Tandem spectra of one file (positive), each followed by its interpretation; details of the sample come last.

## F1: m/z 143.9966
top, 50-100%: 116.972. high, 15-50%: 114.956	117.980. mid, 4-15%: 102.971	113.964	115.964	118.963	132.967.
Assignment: Formula: undetermined. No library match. RT 0.6 min.

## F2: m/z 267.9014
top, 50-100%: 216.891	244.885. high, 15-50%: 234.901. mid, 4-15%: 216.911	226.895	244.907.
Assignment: Reads as inorganic or metal-containing ion. RT 0.9 min.

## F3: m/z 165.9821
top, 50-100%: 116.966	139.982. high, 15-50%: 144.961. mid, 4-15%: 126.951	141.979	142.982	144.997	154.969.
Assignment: Reads as inorganic or metal-containing ion. RT 1.9 min.

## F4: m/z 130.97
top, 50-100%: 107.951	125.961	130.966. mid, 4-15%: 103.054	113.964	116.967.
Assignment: Reads as inorganic or metal-containing ion. RT 1.2 min.

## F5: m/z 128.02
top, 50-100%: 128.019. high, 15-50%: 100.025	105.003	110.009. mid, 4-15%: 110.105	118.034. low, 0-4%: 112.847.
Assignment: Formula: undetermined. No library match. RT 0.7 min.

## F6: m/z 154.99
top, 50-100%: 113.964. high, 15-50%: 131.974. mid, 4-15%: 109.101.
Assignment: Reads as inorganic or metal-containing ion. RT 3.3 min.

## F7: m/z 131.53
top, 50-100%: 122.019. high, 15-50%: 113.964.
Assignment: Reads as inorganic or metal-containing ion. RT 3.4 min.

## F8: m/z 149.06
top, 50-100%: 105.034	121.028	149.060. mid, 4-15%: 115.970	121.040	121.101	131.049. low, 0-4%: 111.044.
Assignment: Formula: undetermined. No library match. RT 3.8 min.

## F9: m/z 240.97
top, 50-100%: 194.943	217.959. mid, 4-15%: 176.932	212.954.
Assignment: Reads as inorganic or metal-containing ion. RT 2.8 min.

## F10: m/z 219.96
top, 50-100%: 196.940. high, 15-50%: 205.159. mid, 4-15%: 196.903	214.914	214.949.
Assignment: Reads as inorganic or metal-containing ion. RT 3.0 min.

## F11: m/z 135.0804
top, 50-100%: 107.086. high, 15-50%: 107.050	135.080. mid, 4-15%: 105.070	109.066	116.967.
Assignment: Formula: undetermined. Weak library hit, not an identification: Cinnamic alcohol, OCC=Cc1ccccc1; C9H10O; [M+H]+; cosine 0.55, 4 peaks. RT 1.0 min.

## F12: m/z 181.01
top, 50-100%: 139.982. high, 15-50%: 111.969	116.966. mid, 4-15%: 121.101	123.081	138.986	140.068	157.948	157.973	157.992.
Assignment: Reads as inorganic or metal-containing ion. RT 3.0 min.

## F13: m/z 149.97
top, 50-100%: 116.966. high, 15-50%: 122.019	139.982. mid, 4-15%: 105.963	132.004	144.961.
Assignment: Reads as inorganic or metal-containing ion. RT 2.5 min.

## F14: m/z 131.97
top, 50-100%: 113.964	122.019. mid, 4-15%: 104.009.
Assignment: Reads as inorganic or metal-containing ion. RT 1.3 min.

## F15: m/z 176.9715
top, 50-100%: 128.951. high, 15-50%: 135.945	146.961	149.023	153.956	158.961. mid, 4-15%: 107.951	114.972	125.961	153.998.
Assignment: Reads as inorganic or metal-containing ion. RT 0.6 min.

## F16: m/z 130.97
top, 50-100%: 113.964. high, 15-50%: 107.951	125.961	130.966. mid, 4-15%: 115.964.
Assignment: Reads as inorganic or metal-containing ion. RT 2.9 min.

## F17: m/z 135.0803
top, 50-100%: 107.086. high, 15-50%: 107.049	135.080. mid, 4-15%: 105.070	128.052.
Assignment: Formula: undetermined. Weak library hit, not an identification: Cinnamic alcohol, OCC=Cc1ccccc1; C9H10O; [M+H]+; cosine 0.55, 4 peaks. RT 1.7 min.

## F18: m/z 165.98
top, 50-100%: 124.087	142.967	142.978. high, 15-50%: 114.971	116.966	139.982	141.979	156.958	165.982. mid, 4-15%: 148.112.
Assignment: Reads as inorganic or metal-containing ion. RT 3.5 min.

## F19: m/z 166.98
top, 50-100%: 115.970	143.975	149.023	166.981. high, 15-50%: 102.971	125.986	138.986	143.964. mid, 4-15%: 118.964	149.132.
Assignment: Reads as inorganic or metal-containing ion. RT 1.3 min.

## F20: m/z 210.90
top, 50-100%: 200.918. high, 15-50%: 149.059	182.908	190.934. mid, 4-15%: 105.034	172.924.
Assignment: Reads as inorganic or metal-containing ion. RT 0.8 min.

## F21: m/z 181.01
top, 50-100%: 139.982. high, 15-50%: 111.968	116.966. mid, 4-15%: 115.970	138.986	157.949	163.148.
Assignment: Reads as inorganic or metal-containing ion. RT 2.0 min.

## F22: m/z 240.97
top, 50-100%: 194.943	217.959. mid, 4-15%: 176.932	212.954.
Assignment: Reads as inorganic or metal-containing ion. RT 0.8 min.

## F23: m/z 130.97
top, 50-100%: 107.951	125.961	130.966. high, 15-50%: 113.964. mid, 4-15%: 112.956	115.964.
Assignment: Reads as inorganic or metal-containing ion. RT 0.6 min.

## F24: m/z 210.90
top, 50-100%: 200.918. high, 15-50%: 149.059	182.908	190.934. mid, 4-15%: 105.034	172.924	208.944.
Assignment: Reads as inorganic or metal-containing ion. RT 2.0 min.

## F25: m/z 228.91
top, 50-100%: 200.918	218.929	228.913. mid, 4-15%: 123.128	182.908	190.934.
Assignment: Reads as inorganic or metal-containing ion. RT 2.4 min.

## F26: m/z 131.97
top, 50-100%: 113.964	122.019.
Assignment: Reads as inorganic or metal-containing ion. RT 1.8 min.

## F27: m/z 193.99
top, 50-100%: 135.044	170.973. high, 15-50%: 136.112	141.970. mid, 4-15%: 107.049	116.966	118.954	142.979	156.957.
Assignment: Reads as inorganic or metal-containing ion. RT 3.0 min.

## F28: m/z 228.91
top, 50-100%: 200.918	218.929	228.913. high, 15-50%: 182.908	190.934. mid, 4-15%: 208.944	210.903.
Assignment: Reads as inorganic or metal-containing ion. RT 0.7 min.

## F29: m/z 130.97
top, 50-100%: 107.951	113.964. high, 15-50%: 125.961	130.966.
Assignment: Reads as inorganic or metal-containing ion. RT 2.0 min.

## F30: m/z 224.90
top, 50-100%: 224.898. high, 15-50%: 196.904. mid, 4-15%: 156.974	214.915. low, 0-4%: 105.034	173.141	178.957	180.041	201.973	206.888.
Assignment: Reads as inorganic or metal-containing ion. RT 0.7 min.

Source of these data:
Mass spectrometer: qExactive
Method: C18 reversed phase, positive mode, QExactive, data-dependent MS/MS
Run type: blank
Data set: Fermentation Festival Samples GNPS
